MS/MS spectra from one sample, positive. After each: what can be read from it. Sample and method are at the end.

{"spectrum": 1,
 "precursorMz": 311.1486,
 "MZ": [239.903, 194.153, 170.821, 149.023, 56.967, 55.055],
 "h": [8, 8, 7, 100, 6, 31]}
Ion C16H23O6+, likely [M+H]+ of C16H22O6; structure open. Class: Benzene and substituted derivatives. Estimated probability 0.72.
Assigned peaks: 55.055 = C4H7+; 149.023 = C8H5O3+

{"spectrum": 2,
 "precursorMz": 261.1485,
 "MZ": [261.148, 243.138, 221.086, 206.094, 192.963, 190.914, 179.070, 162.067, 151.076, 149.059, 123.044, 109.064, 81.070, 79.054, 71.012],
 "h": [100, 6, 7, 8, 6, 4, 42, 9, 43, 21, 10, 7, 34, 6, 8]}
Ion C16H21O3+, likely [M+H]+ of C16H20O3; structure open. Estimated probability 0.83.
Assigned peaks: 71.012 = C3H3O2+; 79.054 = C6H7+; 81.070 = C6H9+; 109.064 = C7H9O+; 123.044 = C7H7O2+; 149.059 = C9H9O2+; 151.076 = C9H11O2+; 162.067 = C10H10O2+•; 179.070 = C10H11O3+ (C6H10 lost); 206.094 = C12H14O3+•; 243.138 = C16H19O2+ (H2O lost); 261.148 = precursor

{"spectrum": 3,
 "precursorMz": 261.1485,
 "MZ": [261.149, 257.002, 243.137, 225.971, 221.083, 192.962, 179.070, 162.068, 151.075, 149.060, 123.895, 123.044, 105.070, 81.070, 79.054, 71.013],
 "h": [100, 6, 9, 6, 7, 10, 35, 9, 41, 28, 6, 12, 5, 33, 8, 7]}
Ion C16H21O3+, likely [M+H]+ of C16H20O3; structure open. Estimated probability 0.82.
Assigned peaks: 71.013 = C3H3O2+; 79.054 = C6H7+; 81.070 = C6H9+; 105.070 = C8H9+; 123.044 = C7H7O2+; 149.060 = C9H9O2+; 151.075 = C9H11O2+; 162.068 = C10H10O2+•; 179.070 = C10H11O3+ (C6H10 lost); 243.137 = C16H19O2+ (H2O lost); 261.149 = precursor

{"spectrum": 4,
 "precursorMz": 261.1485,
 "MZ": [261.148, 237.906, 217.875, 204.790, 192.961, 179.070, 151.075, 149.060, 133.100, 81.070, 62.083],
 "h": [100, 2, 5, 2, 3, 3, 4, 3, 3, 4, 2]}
Composition C16H21O3+; not identified further. Estimated probability 1.00.
Chance of each structure for C16H20O3 [M+H]+: 4,7-dimethoxyspiro[3H-indene-2,1'-cyclohexane]-1-one, COc1ccc(OC)c2c1CC1(CCCCC1)C2=O 11%; COc1cc2c(cc1OC)C(=O)C1(CCCCC1)C2 (in silico) 6%; Cc1c(C)c2c(c(C)c1O)C(=O)C(C)C1(CCC1)O2 5%; something else 78%
Assigned peaks: 81.070 = C6H9+; 133.100 = C10H13+; 149.060 = C9H9O2+; 151.075 = C9H11O2+; 179.070 = C10H11O3+ (C6H10 lost); 261.148 = precursor

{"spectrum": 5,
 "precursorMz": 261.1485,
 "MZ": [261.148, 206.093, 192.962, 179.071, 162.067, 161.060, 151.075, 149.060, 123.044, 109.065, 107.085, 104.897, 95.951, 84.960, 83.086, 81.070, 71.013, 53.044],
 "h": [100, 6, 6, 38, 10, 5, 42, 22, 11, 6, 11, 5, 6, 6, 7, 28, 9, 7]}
Ion C16H21O3+, likely [M+H]+ of C16H20O3; structure open. Estimated probability 0.82.
Assigned peaks: 71.013 = C3H3O2+; 81.070 = C6H9+; 83.086 = C6H11+; 107.085 = C8H11+; 109.065 = C7H9O+; 123.044 = C7H7O2+; 149.060 = C9H9O2+; 151.075 = C9H11O2+; 161.060 = C10H9O2+; 162.067 = C10H10O2+•; 179.071 = C10H11O3+ (C6H10 lost); 206.093 = C12H14O3+•; 261.148 = precursor

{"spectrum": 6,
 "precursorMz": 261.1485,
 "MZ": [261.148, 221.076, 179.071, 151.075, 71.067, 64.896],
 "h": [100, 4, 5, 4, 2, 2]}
Best ion formula, uncertain: C16H21O3+. Estimated probability 0.90.
Assigned peaks: 151.075 = C9H11O2+; 179.071 = C10H11O3+ (C6H10 lost); 261.148 = precursor

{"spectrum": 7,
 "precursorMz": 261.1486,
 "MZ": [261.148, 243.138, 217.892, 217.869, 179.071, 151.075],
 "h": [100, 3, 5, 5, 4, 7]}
Best ion formula, uncertain: C16H21O3+. Estimated probability 0.84.
Chance of each structure for C16H20O3 [M+H]+: COc1ccc(C=C2CCCC(C)C2=O)cc1OC 13%; something else 87%
Assigned peaks: 151.075 = C9H11O2+; 179.071 = C10H11O3+ (C6H10 lost); 243.138 = C16H19O2+ (H2O lost); 261.148 = precursor

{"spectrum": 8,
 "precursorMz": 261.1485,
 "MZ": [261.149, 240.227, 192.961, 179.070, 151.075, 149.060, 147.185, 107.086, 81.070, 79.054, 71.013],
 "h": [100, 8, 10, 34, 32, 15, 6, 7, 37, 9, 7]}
Ion C16H21O3+, likely [M+H]+ of C16H20O3; structure open. Estimated probability 0.80.
Assigned peaks: 71.013 = C3H3O2+; 79.054 = C6H7+; 81.070 = C6H9+; 107.086 = C8H11+; 149.060 = C9H9O2+; 151.075 = C9H11O2+; 179.070 = C10H11O3+ (C6H10 lost); 261.149 = precursor

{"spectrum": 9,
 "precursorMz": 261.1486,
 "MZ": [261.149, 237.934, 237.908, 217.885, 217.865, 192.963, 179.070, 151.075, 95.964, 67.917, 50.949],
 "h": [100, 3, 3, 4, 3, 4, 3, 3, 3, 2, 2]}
Best ion formula, uncertain: C16H21O3+. A better scan would help confirm this.

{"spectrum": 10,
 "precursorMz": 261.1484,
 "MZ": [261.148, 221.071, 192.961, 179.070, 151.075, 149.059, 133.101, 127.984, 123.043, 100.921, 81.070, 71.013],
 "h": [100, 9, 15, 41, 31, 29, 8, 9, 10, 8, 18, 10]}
Ion C16H21O3+, likely [M+H]+ of C16H20O3; structure open. Estimated probability 0.80.
Assigned peaks: 71.013 = C3H3O2+; 81.070 = C6H9+; 123.043 = C7H7O2+; 133.101 = C10H13+; 149.059 = C9H9O2+; 151.075 = C9H11O2+; 179.070 = C10H11O3+ (C6H10 lost); 261.148 = precursor

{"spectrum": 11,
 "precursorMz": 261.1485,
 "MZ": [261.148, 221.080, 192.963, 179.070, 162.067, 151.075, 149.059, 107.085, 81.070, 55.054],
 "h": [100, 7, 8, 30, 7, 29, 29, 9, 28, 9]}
Ion C16H21O3+, likely [M+H]+ of C16H20O3; structure open. Estimated probability 0.81.
Assigned peaks: 55.054 = C4H7+; 81.070 = C6H9+; 107.085 = C8H11+; 149.059 = C9H9O2+; 151.075 = C9H11O2+; 162.067 = C10H10O2+•; 179.070 = C10H11O3+ (C6H10 lost); 261.148 = precursor

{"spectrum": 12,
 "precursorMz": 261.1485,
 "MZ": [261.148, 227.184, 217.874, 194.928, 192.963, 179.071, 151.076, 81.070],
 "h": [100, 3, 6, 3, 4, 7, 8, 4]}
Composition C16H21O3+; not identified further. A better scan would help confirm this. Estimated probability 0.97.
Assigned peaks: 81.070 = C6H9+; 151.076 = C9H11O2+; 179.071 = C10H11O3+ (C6H10 lost); 261.148 = precursor

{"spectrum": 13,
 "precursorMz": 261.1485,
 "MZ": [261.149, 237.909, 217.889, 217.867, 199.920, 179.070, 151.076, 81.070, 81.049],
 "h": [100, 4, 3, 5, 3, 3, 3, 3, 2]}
Composition C16H21O3+; not identified further. A better scan would help confirm this.

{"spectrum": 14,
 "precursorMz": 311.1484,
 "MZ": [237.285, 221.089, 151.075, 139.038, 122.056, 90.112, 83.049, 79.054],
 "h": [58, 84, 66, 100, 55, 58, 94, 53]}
Ion C16H23O6+, likely [M+H]+ of C16H22O6; structure open. A better scan would help confirm this. Estimated probability 0.91.
Chance of each structure for C16H22O6 [M+H]+: COc1cc(C=CCCCCC(O)CC(=O)O)oc(=O)c1C 44%; something else 56%
Assigned peaks: 79.054 = C6H7+; 83.049 = C5H7O+; 139.038 = C7H7O3+; 151.075 = C9H11O2+

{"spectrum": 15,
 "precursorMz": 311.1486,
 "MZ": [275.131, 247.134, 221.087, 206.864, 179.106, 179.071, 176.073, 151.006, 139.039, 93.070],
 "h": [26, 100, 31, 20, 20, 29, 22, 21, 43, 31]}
Best ion formula, uncertain: C16H23O6+. Estimated probability 0.73.
Assigned peaks: 93.070 = C7H9+; 139.039 = C7H7O3+; 179.071 = C10H11O3+; 247.134 = C15H19O3+ (CH2O2 + H2O lost)

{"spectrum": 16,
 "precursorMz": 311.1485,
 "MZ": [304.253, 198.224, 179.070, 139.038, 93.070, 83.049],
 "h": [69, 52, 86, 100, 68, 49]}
Ion C16H23O6+, likely [M+H]+ of C16H22O6; structure open. A better scan would help confirm this. Estimated probability 0.91.
Chance of each structure for C16H22O6 [M+H]+: COc1cc(C=CCCCCC(O)CC(=O)O)oc(=O)c1C 44%; something else 56%
Assigned peaks: 83.049 = C5H7O+; 93.070 = C7H9+; 139.038 = C7H7O3+; 179.070 = C10H11O3+

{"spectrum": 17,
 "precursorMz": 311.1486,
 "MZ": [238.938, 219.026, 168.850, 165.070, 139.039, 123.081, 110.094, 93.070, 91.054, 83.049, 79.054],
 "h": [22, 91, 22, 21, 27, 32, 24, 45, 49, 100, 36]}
Ion C16H23O6+, likely [M+H]+ of C16H22O6; structure open. Estimated probability 0.89.
Assigned peaks: 79.054 = C6H7+; 83.049 = C5H7O+; 91.054 = C7H7+; 93.070 = C7H9+; 123.081 = C8H11O+; 139.039 = C7H7O3+; 165.070 = C13H9+

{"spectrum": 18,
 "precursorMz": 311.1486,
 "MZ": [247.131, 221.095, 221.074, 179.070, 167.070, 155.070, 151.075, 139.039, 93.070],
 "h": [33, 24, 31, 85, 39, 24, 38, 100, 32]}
Ion C16H23O6+, likely [M+H]+ of C16H22O6; structure open. A better scan would help confirm this. Estimated probability 0.88.
Assigned peaks: 93.070 = C7H9+; 139.039 = C7H7O3+; 151.075 = C9H11O2+; 155.070 = C8H11O3+; 167.070 = C9H11O3+; 179.070 = C10H11O3+; 221.095 = C16H13O+ (H10O5 lost)

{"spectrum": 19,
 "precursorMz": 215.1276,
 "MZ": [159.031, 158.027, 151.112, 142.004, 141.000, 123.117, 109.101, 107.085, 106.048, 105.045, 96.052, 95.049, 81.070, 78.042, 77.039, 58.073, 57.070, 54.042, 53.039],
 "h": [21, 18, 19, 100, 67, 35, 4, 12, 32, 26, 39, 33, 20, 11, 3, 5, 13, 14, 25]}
Ion C11H19O4+, likely [M+H]+ of C11H18O4; structure open. Much of the strong signal is not assigned to this ion.

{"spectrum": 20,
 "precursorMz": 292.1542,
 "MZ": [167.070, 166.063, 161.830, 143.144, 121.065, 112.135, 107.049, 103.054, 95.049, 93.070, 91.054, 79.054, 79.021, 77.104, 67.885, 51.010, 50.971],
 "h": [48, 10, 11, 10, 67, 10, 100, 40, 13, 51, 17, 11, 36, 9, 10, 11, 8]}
Best ion formula, uncertain: C16H22NO4+. Another ion of the same compound would help confirm this. Estimated probability 0.90.
Assigned peaks: 79.054 = C6H7+; 91.054 = C7H7+; 93.070 = C7H9+; 95.049 = C6H7O+; 103.054 = C8H7+; 107.049 = C7H7O+; 121.065 = C8H9O+; 166.063 = C9H10O3+•; 167.070 = C9H11O3+

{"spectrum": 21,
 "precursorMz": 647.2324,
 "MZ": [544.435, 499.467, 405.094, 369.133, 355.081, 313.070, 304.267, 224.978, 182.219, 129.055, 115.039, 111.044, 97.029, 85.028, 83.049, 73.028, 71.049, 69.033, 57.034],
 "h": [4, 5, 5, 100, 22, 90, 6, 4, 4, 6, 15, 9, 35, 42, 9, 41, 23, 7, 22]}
[M+H]+ of C32H38O14; a weak lead is Sagittatoside B, COc1ccc(-c2oc3c(CC=C(C)C)c(O)cc(O)c3c(=O)c2OC2OC(C)C(O)C(O)C2OC2OCC(O)C(O)C2O)cc1 or something close to it. Estimated probability 0.53.
Chance of each structure for C32H38O14 [M+H]+: Sagittatoside B, COc1ccc(-c2oc3c(CC=C(C)C)c(O)cc(O)c3c(=O)c2OC2OC(C)C(O)C(O)C2OC2OCC(O)C(O)C2O)cc1 23%; something else 77%
Assigned peaks: 57.034 = C3H5O+; 69.033 = C4H5O+; 71.049 = C4H7O+; 73.028 = C3H5O2+; 83.049 = C5H7O+; 85.028 = C4H5O2+; 97.029 = C5H5O2+; 111.044 = C6H7O2+; 115.039 = C5H7O3+; 129.055 = C6H9O3+; 355.081 = C19H15O7+; 369.133 = C21H21O6+

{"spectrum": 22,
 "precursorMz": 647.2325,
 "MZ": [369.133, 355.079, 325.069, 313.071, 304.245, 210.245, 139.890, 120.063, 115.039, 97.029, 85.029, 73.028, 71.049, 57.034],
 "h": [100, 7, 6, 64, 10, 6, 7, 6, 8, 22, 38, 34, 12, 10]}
[M+H]+ of C32H38O14; a weak lead is Sagittatoside B, COc1ccc(-c2oc3c(CC=C(C)C)c(O)cc(O)c3c(=O)c2OC2OC(C)C(O)C(O)C2OC2OCC(O)C(O)C2O)cc1 or something close to it. Estimated probability 0.53.
Chance of each structure for C32H38O14 [M+H]+: Sagittatoside B, COc1ccc(-c2oc3c(CC=C(C)C)c(O)cc(O)c3c(=O)c2OC2OC(C)C(O)C(O)C2OC2OCC(O)C(O)C2O)cc1 23%; something else 77%
Assigned peaks: 57.034 = C3H5O+; 71.049 = C4H7O+; 73.028 = C3H5O2+; 85.029 = C4H5O2+; 97.029 = C5H5O2+; 115.039 = C5H7O3+; 313.071 = C17H13O6+; 369.133 = C21H21O6+
